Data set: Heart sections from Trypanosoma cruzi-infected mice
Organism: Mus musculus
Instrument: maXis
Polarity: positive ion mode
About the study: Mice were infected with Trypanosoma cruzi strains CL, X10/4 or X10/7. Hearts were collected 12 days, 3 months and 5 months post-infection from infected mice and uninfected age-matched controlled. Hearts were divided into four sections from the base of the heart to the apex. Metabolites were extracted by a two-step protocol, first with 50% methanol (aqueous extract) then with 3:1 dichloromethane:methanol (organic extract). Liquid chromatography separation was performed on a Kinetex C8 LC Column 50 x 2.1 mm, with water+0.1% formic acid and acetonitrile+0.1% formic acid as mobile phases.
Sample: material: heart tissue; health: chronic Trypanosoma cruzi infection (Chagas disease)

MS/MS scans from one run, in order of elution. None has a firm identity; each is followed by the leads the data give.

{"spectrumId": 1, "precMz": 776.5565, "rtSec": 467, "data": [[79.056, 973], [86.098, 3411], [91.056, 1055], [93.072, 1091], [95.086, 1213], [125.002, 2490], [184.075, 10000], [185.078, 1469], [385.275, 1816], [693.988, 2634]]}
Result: Ion formula C45H79NO7P+; adduct and structure open. A better scan would help confirm this. Estimated probability 0.94.
Annotated peaks: 385.275 = C25H37O3+; 95.086 = C7H11+

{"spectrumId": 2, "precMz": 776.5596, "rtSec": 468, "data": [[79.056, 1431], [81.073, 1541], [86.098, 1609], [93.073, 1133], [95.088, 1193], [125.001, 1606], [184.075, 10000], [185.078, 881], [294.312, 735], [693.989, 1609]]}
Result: Ion formula C45H79NO7P+; adduct and structure open. A better scan would help confirm this.

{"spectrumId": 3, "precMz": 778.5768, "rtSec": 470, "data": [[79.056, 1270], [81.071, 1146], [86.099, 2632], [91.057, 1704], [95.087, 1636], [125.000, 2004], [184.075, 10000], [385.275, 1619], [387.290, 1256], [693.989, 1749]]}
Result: Ion formula probably C45H81NO7P+. A better scan would help confirm this. Estimated probability 0.89.
Annotated peaks: 387.290 = C25H39O3+; 385.275 = C25H37O3+

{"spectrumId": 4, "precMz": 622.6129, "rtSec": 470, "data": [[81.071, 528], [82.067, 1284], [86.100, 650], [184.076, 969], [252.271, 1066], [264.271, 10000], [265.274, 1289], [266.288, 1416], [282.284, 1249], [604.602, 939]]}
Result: Ion formula C40H80NO3+; adduct and structure open. A better scan would help confirm this.

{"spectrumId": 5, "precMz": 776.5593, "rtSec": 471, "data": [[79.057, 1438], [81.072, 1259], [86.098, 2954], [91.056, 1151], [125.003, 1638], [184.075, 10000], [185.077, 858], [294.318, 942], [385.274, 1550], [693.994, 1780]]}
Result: Ion formula C45H79NO7P+; adduct and structure open. A better scan would help confirm this. Estimated probability 0.94.

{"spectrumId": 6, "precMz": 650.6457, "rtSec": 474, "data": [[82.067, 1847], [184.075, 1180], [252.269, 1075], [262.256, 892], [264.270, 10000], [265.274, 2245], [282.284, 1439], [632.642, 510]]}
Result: Ion C42H84NO3+, likely [M+H]+ of C42H83NO3; structure open. A better scan would help confirm this. Estimated probability 0.89.
Annotated peaks: 264.270 = C18H34N+; 252.269 = C17H34N+

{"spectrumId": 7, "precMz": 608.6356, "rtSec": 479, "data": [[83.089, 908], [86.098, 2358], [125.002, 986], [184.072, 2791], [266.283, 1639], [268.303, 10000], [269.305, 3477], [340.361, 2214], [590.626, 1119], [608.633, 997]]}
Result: Ion formula probably C40H82NO2+. A better scan would help confirm this. Some main peaks are unassigned, so the spectrum may be mixed.

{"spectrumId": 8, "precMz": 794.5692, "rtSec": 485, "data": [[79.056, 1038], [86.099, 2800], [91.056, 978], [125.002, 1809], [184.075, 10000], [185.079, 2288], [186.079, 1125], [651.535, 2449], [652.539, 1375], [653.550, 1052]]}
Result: Ion formula C45H81NO8P+; adduct and structure open. Class: Glycerophospholipids. A better scan would help confirm this. Estimated probability 0.98.
Annotated peaks: 653.550 = C43H73O4+

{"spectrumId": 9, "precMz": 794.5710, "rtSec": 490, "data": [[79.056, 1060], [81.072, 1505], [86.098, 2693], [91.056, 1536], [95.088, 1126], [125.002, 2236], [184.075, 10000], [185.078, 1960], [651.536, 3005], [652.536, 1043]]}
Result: Ion formula C45H81NO8P+; adduct and structure open. A better scan would help confirm this. Estimated probability 0.96.

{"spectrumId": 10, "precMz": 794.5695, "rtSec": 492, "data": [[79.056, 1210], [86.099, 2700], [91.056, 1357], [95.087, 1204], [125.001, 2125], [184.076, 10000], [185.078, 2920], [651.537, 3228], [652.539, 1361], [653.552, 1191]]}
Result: Ion formula C45H81NO8P+; adduct and structure open. A better scan would help confirm this.

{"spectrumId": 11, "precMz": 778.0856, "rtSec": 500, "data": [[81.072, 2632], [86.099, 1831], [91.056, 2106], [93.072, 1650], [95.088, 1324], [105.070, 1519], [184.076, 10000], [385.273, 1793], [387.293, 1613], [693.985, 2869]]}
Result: Small ions: 105.070 C8H9+.

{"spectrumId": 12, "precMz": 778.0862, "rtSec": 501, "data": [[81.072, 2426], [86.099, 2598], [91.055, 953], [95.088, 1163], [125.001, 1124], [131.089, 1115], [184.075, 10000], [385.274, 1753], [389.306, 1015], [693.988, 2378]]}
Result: Small ions: 91.055 C7H7+.

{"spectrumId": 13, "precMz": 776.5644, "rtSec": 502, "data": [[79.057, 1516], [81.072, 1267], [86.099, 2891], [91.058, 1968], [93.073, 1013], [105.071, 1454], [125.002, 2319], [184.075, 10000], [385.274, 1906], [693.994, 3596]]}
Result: Ion formula probably C45H79NO7P+.
Annotated peaks: 105.071 = C8H9+

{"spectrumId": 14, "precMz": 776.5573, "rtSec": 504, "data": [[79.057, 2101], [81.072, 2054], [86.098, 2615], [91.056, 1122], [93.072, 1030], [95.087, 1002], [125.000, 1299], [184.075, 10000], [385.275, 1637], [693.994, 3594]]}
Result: Ion formula C45H79NO7P+; adduct and structure open. A better scan would help confirm this. Estimated probability 0.94.
Annotated peaks: 385.275 = C25H37O3+

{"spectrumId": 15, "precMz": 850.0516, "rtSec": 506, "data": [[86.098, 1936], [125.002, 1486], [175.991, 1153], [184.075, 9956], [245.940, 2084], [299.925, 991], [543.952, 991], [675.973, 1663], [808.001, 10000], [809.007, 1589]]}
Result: Losses from the precursor: C3H6 to 808.001.

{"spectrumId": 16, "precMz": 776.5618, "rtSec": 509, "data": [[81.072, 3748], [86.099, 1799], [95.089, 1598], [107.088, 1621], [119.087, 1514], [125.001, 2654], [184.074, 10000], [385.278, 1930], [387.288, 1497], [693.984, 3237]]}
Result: Ion formula C45H79NO7P+; adduct and structure open. A better scan would help confirm this.

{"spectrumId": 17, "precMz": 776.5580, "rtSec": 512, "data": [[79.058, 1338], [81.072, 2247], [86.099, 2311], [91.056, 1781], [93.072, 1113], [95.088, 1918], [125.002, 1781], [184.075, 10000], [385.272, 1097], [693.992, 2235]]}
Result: Ion formula C45H79NO7P+; adduct and structure open. A better scan would help confirm this. Estimated probability 0.95.

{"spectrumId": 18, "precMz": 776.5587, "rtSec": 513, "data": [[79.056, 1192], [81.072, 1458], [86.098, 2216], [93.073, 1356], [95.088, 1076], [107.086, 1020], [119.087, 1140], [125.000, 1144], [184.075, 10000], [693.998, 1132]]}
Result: Ion formula probably C45H79NO7P+.
Annotated peaks: 107.086 = C8H11+

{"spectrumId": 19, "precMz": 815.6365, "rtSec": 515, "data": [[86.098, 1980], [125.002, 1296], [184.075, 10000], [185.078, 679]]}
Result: Likely the lipid PC 38:2 (C46H88NO8P, [M+H]+). The selected precursor is its M+1 isotope peak. Estimated probability 0.76.

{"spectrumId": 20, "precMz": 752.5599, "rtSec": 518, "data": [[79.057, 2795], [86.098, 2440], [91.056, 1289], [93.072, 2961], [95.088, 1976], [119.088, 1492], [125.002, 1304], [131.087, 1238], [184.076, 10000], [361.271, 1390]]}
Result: Ion formula probably C43H79NO7P+.

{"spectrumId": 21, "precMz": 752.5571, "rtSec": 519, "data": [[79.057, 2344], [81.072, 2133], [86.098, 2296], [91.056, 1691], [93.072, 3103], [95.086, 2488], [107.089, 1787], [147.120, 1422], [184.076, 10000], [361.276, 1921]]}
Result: Ion formula probably C43H79NO7P+. Estimated probability 0.80.
Annotated peaks: 95.086 = C7H11+

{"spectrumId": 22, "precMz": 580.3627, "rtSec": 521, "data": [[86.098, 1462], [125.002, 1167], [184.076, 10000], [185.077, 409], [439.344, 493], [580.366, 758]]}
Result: Ion C28H55NO9P+, likely [M+H]+ of C28H54NO9P; structure open. Estimated probability 0.77.
Annotated peaks: 580.366 = precursor; 439.344 = C26H47O5+; 86.098 = C5H12N+

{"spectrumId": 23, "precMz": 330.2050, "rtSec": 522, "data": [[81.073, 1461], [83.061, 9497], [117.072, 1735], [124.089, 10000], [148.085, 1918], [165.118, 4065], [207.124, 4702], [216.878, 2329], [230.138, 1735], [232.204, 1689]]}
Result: Small ions: 83.061 C4H7N2+.

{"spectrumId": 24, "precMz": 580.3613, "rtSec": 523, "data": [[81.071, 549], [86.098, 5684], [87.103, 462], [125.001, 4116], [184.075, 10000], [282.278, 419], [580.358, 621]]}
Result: Ion C28H55NO9P+, likely [M+H]+ of C28H54NO9P; structure open. A better scan would help confirm this. Estimated probability 0.81.
Annotated peaks: 580.358 = precursor; 282.278 = C18H36NO+

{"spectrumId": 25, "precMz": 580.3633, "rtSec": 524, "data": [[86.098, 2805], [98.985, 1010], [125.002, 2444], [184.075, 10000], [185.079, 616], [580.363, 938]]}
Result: Ion C28H55NO9P+, likely [M+H]+ of C28H54NO9P; structure open. Estimated probability 0.91.

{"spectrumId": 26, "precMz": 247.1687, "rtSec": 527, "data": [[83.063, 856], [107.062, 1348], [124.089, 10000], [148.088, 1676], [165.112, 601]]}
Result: Ion formula probably C16H23O2+. Estimated probability 0.54.
Annotated peaks: 148.088 = C10H12O+•

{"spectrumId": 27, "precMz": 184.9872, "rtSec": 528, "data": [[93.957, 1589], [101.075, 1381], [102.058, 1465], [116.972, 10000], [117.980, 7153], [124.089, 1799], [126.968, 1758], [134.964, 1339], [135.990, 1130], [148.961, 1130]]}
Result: Likely inorganic or metal-containing ion. A better scan would help confirm this. Estimated probability 0.53.

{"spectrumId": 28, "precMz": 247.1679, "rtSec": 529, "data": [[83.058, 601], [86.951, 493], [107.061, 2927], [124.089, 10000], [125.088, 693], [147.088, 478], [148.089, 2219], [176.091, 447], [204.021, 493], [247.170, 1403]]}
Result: Ion formula C12H19N6+; adduct and structure open. A better scan would help confirm this. Some main peaks are unassigned, so the spectrum may be mixed.

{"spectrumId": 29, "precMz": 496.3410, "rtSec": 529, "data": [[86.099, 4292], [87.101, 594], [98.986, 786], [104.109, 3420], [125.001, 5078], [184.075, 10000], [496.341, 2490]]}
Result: Ion formula C24H51NO7P+; adduct and structure open. A better scan would help confirm this.

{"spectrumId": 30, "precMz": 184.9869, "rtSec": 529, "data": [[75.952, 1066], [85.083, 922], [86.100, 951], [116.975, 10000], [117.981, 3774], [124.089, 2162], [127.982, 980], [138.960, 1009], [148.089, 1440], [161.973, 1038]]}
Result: Likely inorganic or metal-containing ion. A better scan would help confirm this. Estimated probability 0.78.

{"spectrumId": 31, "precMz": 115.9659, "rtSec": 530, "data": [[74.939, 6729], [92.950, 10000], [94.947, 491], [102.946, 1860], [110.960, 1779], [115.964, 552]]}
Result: Likely inorganic or metal-containing ion. Estimated probability 0.80.

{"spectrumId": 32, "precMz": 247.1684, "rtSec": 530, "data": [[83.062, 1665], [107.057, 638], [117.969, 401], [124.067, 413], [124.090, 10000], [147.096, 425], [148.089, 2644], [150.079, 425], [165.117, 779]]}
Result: Ion formula C12H19N6+; adduct and structure open. A better scan would help confirm this. Some main peaks are unassigned, so the spectrum may be mixed.

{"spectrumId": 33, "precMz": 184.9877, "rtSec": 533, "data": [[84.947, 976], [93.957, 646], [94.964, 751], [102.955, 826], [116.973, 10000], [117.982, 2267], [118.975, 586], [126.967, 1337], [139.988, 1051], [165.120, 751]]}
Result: Likely inorganic or metal-containing ion. Estimated probability 0.80.

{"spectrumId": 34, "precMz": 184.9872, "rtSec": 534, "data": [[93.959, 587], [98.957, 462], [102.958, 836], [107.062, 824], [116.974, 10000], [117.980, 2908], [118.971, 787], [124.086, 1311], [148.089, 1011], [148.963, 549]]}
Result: Likely inorganic or metal-containing ion. Estimated probability 0.80.
